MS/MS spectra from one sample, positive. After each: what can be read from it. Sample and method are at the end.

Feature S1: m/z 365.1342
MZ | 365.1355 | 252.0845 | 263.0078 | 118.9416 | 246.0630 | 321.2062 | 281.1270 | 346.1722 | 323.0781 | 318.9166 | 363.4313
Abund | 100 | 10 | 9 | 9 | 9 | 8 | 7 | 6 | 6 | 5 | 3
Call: Tentative composition C20H22NaO5+. This ion alone may not settle the call. RT = 2.3 min

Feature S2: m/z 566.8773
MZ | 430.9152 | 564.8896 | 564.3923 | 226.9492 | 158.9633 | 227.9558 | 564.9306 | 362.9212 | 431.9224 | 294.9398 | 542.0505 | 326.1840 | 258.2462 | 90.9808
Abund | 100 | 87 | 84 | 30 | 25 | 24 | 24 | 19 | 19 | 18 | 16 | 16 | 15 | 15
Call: Likely inorganic or metal-containing ion. Estimated probability 0.65. RT = 9.3 min

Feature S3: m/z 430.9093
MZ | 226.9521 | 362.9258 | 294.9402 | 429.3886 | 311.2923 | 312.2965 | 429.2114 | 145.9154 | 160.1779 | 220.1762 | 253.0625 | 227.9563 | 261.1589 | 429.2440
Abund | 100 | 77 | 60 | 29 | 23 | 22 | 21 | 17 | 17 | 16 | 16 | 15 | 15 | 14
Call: Likely inorganic or metal-containing ion. A better scan would help confirm this. Estimated probability 0.70. RT = 9.4 min

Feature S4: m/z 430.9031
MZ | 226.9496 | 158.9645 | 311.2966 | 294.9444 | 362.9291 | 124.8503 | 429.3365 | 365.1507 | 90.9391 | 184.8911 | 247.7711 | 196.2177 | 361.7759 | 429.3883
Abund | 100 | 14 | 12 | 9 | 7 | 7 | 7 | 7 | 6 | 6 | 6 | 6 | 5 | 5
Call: Likely inorganic or metal-containing ion. Estimated probability 0.65. RT = 9.6 min

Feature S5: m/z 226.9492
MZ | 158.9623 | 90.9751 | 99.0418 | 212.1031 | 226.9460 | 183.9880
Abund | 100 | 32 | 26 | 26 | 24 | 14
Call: Likely inorganic or metal-containing ion. A better scan would help confirm this. Estimated probability 0.75. RT = 9.7 min

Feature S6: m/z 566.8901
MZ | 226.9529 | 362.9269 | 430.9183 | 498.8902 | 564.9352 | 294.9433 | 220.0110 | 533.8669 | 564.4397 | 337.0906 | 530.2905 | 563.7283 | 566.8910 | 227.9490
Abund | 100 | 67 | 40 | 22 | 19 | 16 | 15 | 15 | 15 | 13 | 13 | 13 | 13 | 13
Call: Likely inorganic or metal-containing ion. A better scan would help confirm this. Estimated probability 0.74. RT = 9.8 min

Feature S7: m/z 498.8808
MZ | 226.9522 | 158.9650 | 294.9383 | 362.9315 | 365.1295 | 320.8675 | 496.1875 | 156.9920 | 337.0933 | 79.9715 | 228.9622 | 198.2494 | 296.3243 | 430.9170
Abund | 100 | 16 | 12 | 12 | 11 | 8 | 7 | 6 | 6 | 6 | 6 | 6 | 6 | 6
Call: Likely inorganic or metal-containing ion. Estimated probability 0.65. RT = 9.8 min

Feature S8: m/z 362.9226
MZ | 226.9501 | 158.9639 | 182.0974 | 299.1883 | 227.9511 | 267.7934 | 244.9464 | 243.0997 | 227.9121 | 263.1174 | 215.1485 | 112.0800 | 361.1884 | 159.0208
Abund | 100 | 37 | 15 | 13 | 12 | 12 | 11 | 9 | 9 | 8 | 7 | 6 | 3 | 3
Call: Likely inorganic or metal-containing ion. A better scan would help confirm this. Estimated probability 0.67. RT = 9.9 min

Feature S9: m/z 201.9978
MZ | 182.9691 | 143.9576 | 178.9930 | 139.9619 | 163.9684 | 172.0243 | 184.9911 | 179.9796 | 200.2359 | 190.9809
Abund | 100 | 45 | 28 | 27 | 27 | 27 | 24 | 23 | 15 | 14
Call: Likely inorganic or metal-containing ion. Estimated probability 0.65. RT = 10.1 min

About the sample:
Organism: Homo sapiens
Mass spectrometer: maXis
Study design: Skin swabs from many body sites of two healthy volunteers were analysed by LC-MS/MS to map the molecular composition of the skin surface in 3D. Beauty products used by the subjects and blanks are also included.
Clinical group: healthy
Material: skin swab
Method: electrospray ionization (positive), C18 reverse phase, maXis Impact
Extract: ethanol-water (1:1)
Title: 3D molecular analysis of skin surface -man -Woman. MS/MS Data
